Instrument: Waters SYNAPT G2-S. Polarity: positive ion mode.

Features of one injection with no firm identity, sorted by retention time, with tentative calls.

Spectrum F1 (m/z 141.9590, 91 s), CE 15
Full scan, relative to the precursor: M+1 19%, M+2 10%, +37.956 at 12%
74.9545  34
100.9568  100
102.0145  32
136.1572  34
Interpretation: Reads as inorganic or metal-containing ion. A better scan would help confirm this. Confidence 0.78.

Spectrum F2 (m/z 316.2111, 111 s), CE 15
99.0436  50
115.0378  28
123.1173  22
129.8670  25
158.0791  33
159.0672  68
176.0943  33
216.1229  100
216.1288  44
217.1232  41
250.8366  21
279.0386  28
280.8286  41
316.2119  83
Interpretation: Ion formula probably C16H30NO5+. A better scan would help confirm this. Much of the strong signal is not assigned to this ion.

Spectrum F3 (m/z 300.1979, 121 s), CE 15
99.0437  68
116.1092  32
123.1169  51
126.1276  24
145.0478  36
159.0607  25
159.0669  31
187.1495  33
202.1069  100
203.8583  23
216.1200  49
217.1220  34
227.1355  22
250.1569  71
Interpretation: No confident formula. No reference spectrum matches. The spectrum may be mixed.

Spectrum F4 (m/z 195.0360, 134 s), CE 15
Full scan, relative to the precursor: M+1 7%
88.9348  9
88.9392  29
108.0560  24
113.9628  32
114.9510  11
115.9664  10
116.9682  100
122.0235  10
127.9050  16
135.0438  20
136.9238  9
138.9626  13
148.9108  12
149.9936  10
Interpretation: Reads as inorganic or metal-containing ion. A better scan would help confirm this. Confidence 0.78.

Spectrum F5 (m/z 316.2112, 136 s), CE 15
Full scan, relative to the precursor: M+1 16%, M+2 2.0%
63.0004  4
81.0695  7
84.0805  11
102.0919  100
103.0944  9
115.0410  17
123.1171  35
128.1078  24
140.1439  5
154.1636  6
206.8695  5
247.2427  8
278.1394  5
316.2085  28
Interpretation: Ion formula probably C16H30NO5+. A better scan would help confirm this. Confidence 0.78.
Candidates, with the chance of each: 0.15 COC(=O)CCC(=O)OCCN1C(C)(C)CC(O)CC1(C)C as [M+H]+ | 0.13 C=C(CC(=O)OC)OOCCN1C(C)(C)CC(O)CC1(C)C as [M+H]+ | 0.03 Artemether, COC1OC2OC3(C)CCC4C(C)CCC(C1C)C24OO3 as [M+NH4]+ | 0.69 something else

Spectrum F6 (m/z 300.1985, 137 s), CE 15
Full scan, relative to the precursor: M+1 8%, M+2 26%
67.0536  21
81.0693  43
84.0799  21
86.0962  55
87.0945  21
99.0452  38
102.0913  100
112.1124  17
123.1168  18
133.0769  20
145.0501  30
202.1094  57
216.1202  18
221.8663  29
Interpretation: No confident formula. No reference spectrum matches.

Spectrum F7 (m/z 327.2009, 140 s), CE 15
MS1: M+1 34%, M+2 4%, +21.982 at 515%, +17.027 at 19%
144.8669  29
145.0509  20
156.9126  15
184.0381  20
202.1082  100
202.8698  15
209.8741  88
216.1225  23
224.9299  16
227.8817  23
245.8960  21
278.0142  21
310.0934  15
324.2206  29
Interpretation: No confident formula. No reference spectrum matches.

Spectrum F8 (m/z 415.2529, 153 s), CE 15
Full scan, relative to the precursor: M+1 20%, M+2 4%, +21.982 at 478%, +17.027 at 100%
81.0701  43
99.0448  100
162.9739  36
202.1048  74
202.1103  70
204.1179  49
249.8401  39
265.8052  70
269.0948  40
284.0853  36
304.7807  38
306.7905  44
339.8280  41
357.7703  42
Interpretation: Ion formula probably C18H39O10+. A better scan would help confirm this. Much of the strong signal is not assigned to this ion.

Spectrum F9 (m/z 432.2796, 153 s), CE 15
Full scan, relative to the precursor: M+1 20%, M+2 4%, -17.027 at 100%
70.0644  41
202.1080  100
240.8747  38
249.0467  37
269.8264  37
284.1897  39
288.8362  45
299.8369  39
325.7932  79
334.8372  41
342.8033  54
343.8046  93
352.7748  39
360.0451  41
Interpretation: Ion formula probably C18H42NO10+. Another ion of the same compound would help confirm this. Much of the strong signal is not assigned to this ion.

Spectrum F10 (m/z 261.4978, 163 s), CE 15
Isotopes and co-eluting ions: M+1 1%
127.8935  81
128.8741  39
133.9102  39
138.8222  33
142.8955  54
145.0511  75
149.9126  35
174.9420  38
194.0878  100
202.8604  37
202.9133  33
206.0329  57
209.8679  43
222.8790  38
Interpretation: Reads as multiply charged ion. Another ion of the same compound would help confirm this. Confidence 0.90.

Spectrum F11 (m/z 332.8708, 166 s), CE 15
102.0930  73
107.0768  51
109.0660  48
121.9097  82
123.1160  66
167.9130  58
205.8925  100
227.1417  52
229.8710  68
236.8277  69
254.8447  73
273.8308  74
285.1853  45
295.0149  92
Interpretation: No confident formula. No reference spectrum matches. The spectrum may be mixed.

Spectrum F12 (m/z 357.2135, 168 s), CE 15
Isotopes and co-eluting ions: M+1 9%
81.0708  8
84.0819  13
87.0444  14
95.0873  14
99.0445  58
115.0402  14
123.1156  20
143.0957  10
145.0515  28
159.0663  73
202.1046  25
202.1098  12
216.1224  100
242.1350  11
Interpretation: Likely magnesium adduct ion: MgC17H34N2O2Cl+. Confidence 0.51.

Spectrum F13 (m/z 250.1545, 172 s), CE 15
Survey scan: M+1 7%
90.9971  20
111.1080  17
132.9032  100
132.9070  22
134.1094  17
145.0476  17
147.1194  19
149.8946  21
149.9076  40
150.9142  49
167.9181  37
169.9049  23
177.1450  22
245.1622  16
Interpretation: No confident formula. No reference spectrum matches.

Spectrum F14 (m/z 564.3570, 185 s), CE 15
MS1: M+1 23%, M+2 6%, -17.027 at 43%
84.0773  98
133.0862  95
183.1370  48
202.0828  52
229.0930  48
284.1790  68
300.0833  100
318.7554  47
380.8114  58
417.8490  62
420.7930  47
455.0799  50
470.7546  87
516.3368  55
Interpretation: The ion is C24H54NO13+. A better scan would help confirm this. Much of the strong signal is not assigned to this ion.

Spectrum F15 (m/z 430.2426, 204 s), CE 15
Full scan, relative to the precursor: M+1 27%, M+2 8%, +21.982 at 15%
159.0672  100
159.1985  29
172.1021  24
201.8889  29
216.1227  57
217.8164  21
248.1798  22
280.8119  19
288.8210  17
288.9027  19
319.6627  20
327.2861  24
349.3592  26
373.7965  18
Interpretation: The ion is C21H36NO8+. A better scan would help confirm this. Much of the strong signal is not assigned to this ion.

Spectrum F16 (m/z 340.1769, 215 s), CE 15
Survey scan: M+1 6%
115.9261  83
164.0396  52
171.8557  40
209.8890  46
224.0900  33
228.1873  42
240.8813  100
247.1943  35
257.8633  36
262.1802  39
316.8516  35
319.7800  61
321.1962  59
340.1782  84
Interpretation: Reads as multiply charged ion. Another ion of the same compound would help confirm this. Confidence 0.90.

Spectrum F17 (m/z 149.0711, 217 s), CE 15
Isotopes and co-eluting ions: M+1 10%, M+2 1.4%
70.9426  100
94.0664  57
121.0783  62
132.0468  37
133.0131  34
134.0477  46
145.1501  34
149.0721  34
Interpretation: The ion is C8H9N2O+. A better scan would help confirm this.

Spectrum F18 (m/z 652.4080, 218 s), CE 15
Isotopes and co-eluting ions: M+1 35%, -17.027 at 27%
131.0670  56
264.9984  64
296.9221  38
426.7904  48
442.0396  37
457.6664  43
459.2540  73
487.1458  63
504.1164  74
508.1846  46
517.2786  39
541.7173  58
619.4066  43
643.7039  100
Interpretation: Ion formula probably C28H62NO15+. A better scan would help confirm this. Much of the strong signal is not assigned to this ion.

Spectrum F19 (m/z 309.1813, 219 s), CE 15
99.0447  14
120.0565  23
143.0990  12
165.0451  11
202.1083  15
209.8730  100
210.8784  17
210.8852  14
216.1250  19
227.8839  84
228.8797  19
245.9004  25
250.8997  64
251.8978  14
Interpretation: No confident formula. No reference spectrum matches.

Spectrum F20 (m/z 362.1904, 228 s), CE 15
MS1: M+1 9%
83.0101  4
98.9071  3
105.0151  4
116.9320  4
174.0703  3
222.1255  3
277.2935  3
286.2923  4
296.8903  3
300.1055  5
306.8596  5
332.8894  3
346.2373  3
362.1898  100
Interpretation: Reads as multiply charged ion. Another ion of the same compound would help confirm this. Confidence 0.90.

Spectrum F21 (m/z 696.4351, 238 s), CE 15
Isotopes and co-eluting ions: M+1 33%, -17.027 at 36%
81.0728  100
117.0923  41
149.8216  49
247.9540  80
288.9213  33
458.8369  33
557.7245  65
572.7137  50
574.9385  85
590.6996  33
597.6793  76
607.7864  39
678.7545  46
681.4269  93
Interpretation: Ion formula probably C30H66NO16+. A better scan would help confirm this. Much of the strong signal is not assigned to this ion.

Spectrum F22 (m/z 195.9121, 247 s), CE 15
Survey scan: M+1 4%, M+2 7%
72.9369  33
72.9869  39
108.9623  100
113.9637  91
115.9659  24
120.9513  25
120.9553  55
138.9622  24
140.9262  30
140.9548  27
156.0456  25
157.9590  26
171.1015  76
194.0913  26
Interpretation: Reads as inorganic or metal-containing ion. A better scan would help confirm this. Confidence 0.78.

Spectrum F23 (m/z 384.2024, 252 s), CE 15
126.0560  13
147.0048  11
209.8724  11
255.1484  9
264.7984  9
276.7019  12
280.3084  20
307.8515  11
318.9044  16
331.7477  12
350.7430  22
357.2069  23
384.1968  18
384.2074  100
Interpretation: Reads as multiply charged ion. Another ion of the same compound would help confirm this. Confidence 0.90.

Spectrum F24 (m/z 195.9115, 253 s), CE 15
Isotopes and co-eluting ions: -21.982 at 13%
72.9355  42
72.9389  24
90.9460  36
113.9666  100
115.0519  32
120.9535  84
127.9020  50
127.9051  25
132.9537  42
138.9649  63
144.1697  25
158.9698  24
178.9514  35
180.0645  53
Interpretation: Reads as inorganic or metal-containing ion. A better scan would help confirm this. Confidence 0.78.

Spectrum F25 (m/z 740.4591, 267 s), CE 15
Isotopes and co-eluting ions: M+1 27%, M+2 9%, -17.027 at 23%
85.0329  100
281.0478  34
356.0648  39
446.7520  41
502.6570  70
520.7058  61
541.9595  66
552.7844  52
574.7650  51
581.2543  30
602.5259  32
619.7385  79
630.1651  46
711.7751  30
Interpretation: Ion formula probably C32H70NO17+. A better scan would help confirm this. Much of the strong signal is not assigned to this ion.

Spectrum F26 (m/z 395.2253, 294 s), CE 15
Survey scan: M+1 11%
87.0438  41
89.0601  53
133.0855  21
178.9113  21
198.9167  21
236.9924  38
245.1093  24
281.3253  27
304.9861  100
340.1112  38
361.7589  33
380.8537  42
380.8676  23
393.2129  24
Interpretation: No confident formula. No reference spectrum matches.

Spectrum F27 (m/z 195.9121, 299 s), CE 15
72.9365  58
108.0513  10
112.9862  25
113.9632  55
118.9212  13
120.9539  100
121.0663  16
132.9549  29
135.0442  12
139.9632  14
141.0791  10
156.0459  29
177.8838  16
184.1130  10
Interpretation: Reads as inorganic or metal-containing ion. A better scan would help confirm this. Confidence 0.78. The spectrum may be mixed.

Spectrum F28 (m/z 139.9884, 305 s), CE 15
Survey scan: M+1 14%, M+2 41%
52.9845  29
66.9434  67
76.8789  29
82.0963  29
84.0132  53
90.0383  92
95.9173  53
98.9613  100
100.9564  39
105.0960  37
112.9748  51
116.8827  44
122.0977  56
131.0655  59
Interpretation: No confident formula. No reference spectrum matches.

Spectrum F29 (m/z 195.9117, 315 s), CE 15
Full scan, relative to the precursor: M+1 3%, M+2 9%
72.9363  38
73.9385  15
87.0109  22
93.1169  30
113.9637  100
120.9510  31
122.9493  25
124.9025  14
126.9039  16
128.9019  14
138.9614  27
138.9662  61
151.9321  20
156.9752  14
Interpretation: Reads as inorganic or metal-containing ion. A better scan would help confirm this. Confidence 0.78.
